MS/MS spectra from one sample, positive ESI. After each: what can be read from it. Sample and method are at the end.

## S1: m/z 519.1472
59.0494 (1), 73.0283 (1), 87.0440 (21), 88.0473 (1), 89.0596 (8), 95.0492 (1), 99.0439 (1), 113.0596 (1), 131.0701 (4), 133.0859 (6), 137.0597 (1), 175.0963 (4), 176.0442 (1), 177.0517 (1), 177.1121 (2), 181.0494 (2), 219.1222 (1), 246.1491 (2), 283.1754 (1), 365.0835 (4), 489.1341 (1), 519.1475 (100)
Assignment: Tentatively COc1cc(CO)ccc1OC1OC(COC(=O)c2cc(OC)c(O)c(OC)c2)C(O)C(O)C1O or a related isomer (C23H28O12, [M+Na]+). Class: Tannins. Retention 3.2 min.
Ranked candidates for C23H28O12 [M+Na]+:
COc1cc(CO)ccc1OC1OC(COC(=O)c2cc(OC)c(O)c(OC)c2)C(O)C(O)C1O, p=34%
COc1cc(C(=O)OCC2OC(Oc3ccc(CCO)cc3O)C(O)C(O)C2O)cc(OC)c1O, p=9%
COc1cc(C(=O)OCC2OC(Oc3cc(CCO)ccc3O)C(O)C(O)C2O)cc(OC)c1O, p=7%
other, p=50%
Fragment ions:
519.1475 C23H28NaO12+ precursor
365.0835 C15H18NaO9+ (loss of C8H10O3)
219.1222 C10H19O5+
181.0494 C9H9O4+
177.1121 C8H17O4+
177.0517 C8H10NaO3+
175.0963 C8H15O4+
133.0859 C6H13O3+
131.0701 C6H11O3+
113.0596 C6H9O2+
89.0596 C4H9O2+
87.0440 C4H7O2+
59.0494 C3H7O+

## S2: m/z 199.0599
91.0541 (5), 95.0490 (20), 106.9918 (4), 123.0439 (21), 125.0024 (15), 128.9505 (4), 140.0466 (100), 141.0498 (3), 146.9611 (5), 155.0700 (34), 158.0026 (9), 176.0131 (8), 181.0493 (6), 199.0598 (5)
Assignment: Tentatively Syringic acid, COc1cc(C(=O)O)cc(OC)c1O or a related isomer (C9H10O5, [M+H]+). Retention 3.2 min.
Ranked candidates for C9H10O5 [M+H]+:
Syringic acid, COc1cc(C(=O)O)cc(OC)c1O, p=41%
3-Hydroxy-4,5-dimethoxybenzoic acid, COc1cc(C(=O)O)cc(O)c1OC, p=18%
other, p=41%
Fragment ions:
199.0598 C9H11O5+ precursor
181.0493 C9H9O4+ (loss of H2O)
155.0700 C8H11O3+ (loss of CO2)
140.0466 C7H8O3+•
123.0439 C7H7O2+ (loss of C2H4O3)
95.0490 C6H7O+ (loss of C3H4O4)
91.0541 C7H7+ (loss of C2H4O5)

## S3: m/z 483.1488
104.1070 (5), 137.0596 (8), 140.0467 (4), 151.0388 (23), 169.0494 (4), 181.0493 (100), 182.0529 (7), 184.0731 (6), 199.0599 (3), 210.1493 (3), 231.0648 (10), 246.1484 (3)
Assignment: Tentatively COc1cc(OC2OC(COC(=O)c3cc(OC)c(O)c(OC)c3)C(O)C(O)C2O)ccc1O or a related isomer (C22H26O12, [M+H]+). Class: Tannins. Retention 3.2 min.
Ranked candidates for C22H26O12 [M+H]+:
COc1cc(OC2OC(COC(=O)c3cc(OC)c(O)c(OC)c3)C(O)C(O)C2O)ccc1O, p=16%
4-Hydroxy-2-methoxyphenol 1-O-(6-O-syringoyl)glucoside, COc1cc(O)ccc1OC1OC(COC(=O)c2cc(OC)c(O)c(OC)c2)C(O)C(O)C1O, p=4%
other, p=80%
Fragment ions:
231.0648 C13H11O4+
181.0493 C9H9O4+
169.0494 C8H9O4+
151.0388 C8H7O3+
137.0596 C8H9O2+

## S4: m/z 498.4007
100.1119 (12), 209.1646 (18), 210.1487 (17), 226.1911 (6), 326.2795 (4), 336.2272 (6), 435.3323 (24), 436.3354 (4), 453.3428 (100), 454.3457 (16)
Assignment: Precursor loses C2H7N to 453.3428. Low-mass fragments fit 100.1119 C6H14N+. No confident formula. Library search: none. Retention 3.2 min.

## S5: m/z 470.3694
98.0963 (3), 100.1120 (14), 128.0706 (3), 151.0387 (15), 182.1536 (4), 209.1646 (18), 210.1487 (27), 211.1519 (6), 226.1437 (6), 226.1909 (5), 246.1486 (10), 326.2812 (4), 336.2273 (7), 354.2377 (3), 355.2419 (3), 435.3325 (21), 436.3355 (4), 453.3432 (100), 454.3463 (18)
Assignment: [M+NH4]+ of C24H44N4O4; best candidate, uncertain: O=C1CCCCC(=O)NCCCCCCNC(=O)CCCCC(=O)NCCCCCCN1. Class: Lactams. Retention 3.2 min.
Ranked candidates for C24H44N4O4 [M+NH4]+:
O=C1CCCCC(=O)NCCCCCCNC(=O)CCCCC(=O)NCCCCCCN1, p=64%
other, p=36%
Fragment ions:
453.3432 C24H45N4O4+ (loss of NH3)
435.3325 C24H43N4O3+ (loss of H2O + NH3)
246.1486 C15H20NO2+
226.1909 C12H24N3O+
226.1437 C12H20NO3+
210.1487 C12H20NO2+
209.1646 C12H21N2O+
151.0387 C8H7O3+
100.1120 C6H14N+

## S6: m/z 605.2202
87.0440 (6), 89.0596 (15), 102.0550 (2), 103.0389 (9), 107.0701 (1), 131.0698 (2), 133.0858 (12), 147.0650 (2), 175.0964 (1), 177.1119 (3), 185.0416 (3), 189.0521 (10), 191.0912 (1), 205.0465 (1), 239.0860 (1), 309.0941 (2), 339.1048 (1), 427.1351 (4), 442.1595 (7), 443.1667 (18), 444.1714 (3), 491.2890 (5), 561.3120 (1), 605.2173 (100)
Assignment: Tentatively Tortoside B (Manglieside E), COc1cc(C2OCC(Cc3cc(OC)c(OC4OC(CO)C(O)C(O)C4O)c(OC)c3)C2CO)cc(OC)c1O or a related isomer (C28H38O13, [M+Na]+). Retention 3.3 min.
Ranked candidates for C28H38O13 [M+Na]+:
Tortoside B (Manglieside E), COc1cc(C2OCC(Cc3cc(OC)c(OC4OC(CO)C(O)C(O)C4O)c(OC)c3)C2CO)cc(OC)c1O, p=16%
5,5'-Dimethoxylariciresinol 4-O-glucoside, COc1cc(CC2COC(c3cc(OC)c(OC4OC(CO)C(O)C(O)C4O)c(OC)c3)C2CO)cc(OC)c1O, p=13%
COc1cc(C2CC(CO)C(Cc3cc(OC)c(OC4OC(CO)C(O)C(O)C4O)c(OC)c3)O2)cc(OC)c1O, p=5%
other, p=66%
Fragment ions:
605.2173 C28H38NaO13+ precursor
443.1667 C22H28NaO8+ (loss of C6H10O5)
442.1595 C22H27NaO8+•
427.1351 C21H24NaO8+ (loss of C7H14O5)
339.1048 C14H20NaO8+
309.0941 C13H18NaO7+
239.0860 C19H11+
205.0465 C9H10NaO4+
191.0912 C8H15O5+
189.0521 C9H10NaO3+
185.0416 C6H10NaO5+
177.1119 C8H17O4+
175.0964 C8H15O4+
147.0650 C6H11O4+
133.0858 C6H13O3+
131.0698 C6H11O3+
107.0701 C4H11O3+
103.0389 C4H7O3+
89.0596 C4H9O2+
87.0440 C4H7O2+

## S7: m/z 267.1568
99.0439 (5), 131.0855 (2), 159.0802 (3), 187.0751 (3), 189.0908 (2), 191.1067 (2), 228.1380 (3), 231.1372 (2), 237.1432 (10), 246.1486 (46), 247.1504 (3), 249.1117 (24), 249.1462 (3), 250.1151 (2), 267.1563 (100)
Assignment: The ion is C13H24NaO4+. Another ion of the same compound would help confirm this. Retention 3.3 min.

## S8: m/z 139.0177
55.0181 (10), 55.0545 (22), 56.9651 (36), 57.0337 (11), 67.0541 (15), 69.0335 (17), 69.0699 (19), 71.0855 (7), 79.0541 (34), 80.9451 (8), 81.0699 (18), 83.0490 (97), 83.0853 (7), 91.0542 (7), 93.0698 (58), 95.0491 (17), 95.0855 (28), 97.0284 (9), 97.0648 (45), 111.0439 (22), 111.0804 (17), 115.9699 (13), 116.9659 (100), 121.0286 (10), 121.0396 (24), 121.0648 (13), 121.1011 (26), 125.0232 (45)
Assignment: Low-mass fragments fit 57.0337 C3H5O+, 55.0545 C4H7+. No confident formula. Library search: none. Retention 3.3 min.

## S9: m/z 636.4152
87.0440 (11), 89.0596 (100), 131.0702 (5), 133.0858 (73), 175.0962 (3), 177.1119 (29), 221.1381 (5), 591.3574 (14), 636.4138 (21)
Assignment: Ion C28H62NO14+, likely [M+NH4]+ of C28H58O14; structure open. Retention 3.3 min.
Ranked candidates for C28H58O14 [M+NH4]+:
CCOCCOCCOCCOCCOCCOCCOCCOCCOCCOCCOCCOCCOCCO, p=44%
other, p=56%
Fragment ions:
636.4138 C28H62NO14+ precursor
591.3574 C26H55O14+ (loss of C2H7N)
221.1381 C10H21O5+
177.1119 C8H17O4+
133.0858 C6H13O3+
131.0702 C6H11O3+
89.0596 C4H9O2+
87.0440 C4H7O2+

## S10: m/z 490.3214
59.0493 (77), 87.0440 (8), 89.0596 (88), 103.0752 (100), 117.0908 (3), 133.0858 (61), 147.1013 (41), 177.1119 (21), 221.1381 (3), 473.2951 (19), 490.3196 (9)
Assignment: Likely COCCOCCOCCOCCOCCOCCOCCOCCOCCOCCO (C21H44O11, [M+NH4]+). Class: Organooxygen compounds. Retention 3.3 min.
Ranked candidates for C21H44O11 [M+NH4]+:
COCCOCCOCCOCCOCCOCCOCCOCCOCCOCCO, p=73%
other, p=27%
Fragment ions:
490.3196 C21H48NO11+ precursor
473.2951 C21H45O11+ (loss of NH3)
177.1119 C8H17O4+
147.1013 C7H15O3+ from *CCOCCOCCOC
133.0858 C6H13O3+
103.0752 C5H11O2+ from *CCOCCOC
89.0596 C4H9O2+
87.0440 C4H7O2+
59.0493 C3H7O+

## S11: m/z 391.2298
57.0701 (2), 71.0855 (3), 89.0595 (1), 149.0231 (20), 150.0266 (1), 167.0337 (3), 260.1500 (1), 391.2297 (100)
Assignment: The ion is C17H36NaO8+. Another ion of the same compound would help confirm this. Retention 3.3 min.

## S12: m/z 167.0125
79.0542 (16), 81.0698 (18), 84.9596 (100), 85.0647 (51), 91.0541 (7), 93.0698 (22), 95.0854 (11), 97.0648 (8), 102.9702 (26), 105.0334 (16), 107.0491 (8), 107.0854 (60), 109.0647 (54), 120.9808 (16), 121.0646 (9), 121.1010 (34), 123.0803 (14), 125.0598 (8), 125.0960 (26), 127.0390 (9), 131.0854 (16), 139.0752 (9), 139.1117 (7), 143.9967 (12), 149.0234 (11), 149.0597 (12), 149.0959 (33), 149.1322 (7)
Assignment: Likely inorganic or metal-containing ion. A better scan would help confirm this. Retention 3.3 min.

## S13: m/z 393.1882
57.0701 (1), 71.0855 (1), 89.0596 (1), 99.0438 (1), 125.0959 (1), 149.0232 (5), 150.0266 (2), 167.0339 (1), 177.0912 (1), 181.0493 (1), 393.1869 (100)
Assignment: Ion formula probably C19H30NaO7+. Another ion of the same compound would help confirm this. Retention 3.4 min.
Fragment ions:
393.1869 C19H30NaO7+ precursor
181.0493 C9H9O4+
177.0912 C11H13O2+
167.0339 C8H7O4+
149.0232 C8H5O3+
125.0959 C8H13O+
99.0438 C5H7O2+
89.0596 C4H9O2+
71.0855 C5H11+
57.0701 C4H9+

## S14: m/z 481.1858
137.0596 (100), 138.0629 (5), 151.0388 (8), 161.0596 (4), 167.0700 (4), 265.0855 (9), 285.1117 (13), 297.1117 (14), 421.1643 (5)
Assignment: Ion C27H29O8+, likely [M+H]+ of C27H28O8; structure open. Retention 3.4 min.
Fragment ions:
421.1643 C25H25O6+ (loss of C2H4O2)
297.1117 C18H17O4+ (loss of C9H12O4)
285.1117 C17H17O4+ (loss of C10H12O4)
265.0855 C17H13O3+
151.0388 C8H7O3+
137.0596 C8H9O2+

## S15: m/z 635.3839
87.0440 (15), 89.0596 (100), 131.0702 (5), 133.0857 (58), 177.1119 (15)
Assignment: Likely HO-PEG14-OH, OCCOCCOCCOCCOCCOCCOCCOCCOCCOCCOCCOCCOCCOCCO (C28H58O15, [M+H]+). Class: Organooxygen compounds. Retention 3.4 min.
Ranked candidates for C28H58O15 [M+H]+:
HO-PEG14-OH, OCCOCCOCCOCCOCCOCCOCCOCCOCCOCCOCCOCCOCCOCCO, p=83%
other, p=17%
Fragment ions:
177.1119 C8H17O4+ from *CCOCCOCCOCCO
133.0857 C6H13O3+ from *CCOCCOCCO
131.0702 C6H11O3+
89.0596 C4H9O2+ from *CCOCCO
87.0440 C4H7O2+

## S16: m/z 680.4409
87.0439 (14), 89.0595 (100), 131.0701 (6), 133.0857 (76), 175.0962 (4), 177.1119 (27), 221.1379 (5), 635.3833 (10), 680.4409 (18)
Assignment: Ion C30H66NO15+, likely [M+NH4]+ of C30H62O15; structure open. Class: Organooxygen compounds. Retention 3.4 min.
Ranked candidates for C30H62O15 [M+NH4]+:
CCOCCOCCOCCOCCOCCOCCOCCOCCOCCOCCOCCOCCOCCOCCO, p=43%
OCCOCCOCCOCCOCCOCCOCCCCOCCOCCOCCOCCOCCOCCOCCO, p=17%
other, p=40%
Fragment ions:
680.4409 C30H66NO15+ precursor
635.3833 C28H59O15+ (loss of C2H7N)
221.1379 C10H21O5+
177.1119 C8H17O4+
175.0962 C8H15O4+
133.0857 C6H13O3+
131.0701 C6H11O3+
89.0595 C4H9O2+
87.0439 C4H7O2+

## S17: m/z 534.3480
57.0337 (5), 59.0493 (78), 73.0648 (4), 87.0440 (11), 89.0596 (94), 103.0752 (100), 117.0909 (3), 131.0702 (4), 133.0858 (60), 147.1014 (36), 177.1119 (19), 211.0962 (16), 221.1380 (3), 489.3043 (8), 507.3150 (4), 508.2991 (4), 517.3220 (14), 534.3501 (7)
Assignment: Likely COCCOCCOCCOCCOCCOCCOCCOCCOCCOCCOCCO (C23H48O12, [M+NH4]+). Retention 3.4 min.
Ranked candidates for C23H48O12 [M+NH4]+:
COCCOCCOCCOCCOCCOCCOCCOCCOCCOCCOCCO, p=72%
other, p=28%
Fragment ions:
534.3501 C23H52NO12+ precursor
517.3220 C23H49O12+ (loss of NH3)
211.0962 C11H15O4+
177.1119 C8H17O4+
147.1014 C7H15O3+ from *CCOCCOCCOC
133.0858 C6H13O3+
103.0752 C5H11O2+ from *CCOCCOC
89.0596 C4H9O2+
87.0440 C4H7O2+
73.0648 C4H9O+
59.0493 C3H7O+
57.0337 C3H5O+

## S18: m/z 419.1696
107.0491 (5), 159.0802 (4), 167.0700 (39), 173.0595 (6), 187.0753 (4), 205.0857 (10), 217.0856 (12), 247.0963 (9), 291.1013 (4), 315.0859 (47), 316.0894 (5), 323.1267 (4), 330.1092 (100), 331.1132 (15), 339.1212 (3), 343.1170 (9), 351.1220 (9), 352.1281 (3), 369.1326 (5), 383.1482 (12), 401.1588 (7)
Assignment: [M+H]+ of C22H26O8; probably syringaresinol, COc1cc(C2OCC3C(c4cc(OC)c(O)c(OC)c4)OCC23)cc(OC)c1O or a near isomer. Retention 3.4 min.
Ranked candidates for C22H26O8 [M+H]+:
syringaresinol, COc1cc(C2OCC3C(c4cc(OC)c(O)c(OC)c4)OCC23)cc(OC)c1O, p=43%
other, p=57%
Fragment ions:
401.1588 C22H25O7+ (loss of H2O)
383.1482 C22H23O6+ (loss of 2 H2O)
369.1326 C21H21O6+ (loss of CH6O2)
351.1220 C21H19O5+ (loss of CH8O3)
343.1170 C19H19O6+ (loss of C3H8O2)
330.1092 C18H18O6+•
323.1267 C20H19O4+ (loss of C2H8O4)
315.0859 C17H15O6+ (loss of C5H12O2)
291.1013 C19H15O3+ (loss of C3H12O5)
247.0963 C14H15O4+ (loss of C8H12O4)
217.0856 C13H13O3+
205.0857 C12H13O3+
187.0753 C12H11O2+
173.0595 C11H9O2+
167.0700 C9H11O3+
107.0491 C7H7O+

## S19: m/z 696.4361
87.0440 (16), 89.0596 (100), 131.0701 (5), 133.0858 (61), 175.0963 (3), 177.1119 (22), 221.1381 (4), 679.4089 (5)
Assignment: Likely HO-PEG15-OH, OCCOCCOCCOCCOCCOCCOCCOCCOCCOCCOCCOCCOCCOCCOCCO (C30H62O16, [M+NH4]+). Class: Organooxygen compounds. Retention 3.5 min.
Ranked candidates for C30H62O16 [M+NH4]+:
HO-PEG15-OH, OCCOCCOCCOCCOCCOCCOCCOCCOCCOCCOCCOCCOCCOCCOCCO, p=89%
other, p=11%
Fragment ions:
679.4089 C30H63O16+ (loss of NH3)
221.1381 C10H21O5+ from *CCOCCOCCOCCOCCO
177.1119 C8H17O4+ from *CCOCCOCCOCCO
133.0858 C6H13O3+ from *CCOCCOCCO
131.0701 C6H11O3+
89.0596 C4H9O2+ from *CCOCCO
87.0440 C4H7O2+

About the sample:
Source given for the study: built environment
Acquired on: Q Exactive
Study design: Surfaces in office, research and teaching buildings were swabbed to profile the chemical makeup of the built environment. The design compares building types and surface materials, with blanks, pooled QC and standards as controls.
Surface location: elevatorFloor
Material: cloth surface swab
Method: C18 positive ESI Q Exactive Plus
Setting: research building
Extract: 50% ethanol
Data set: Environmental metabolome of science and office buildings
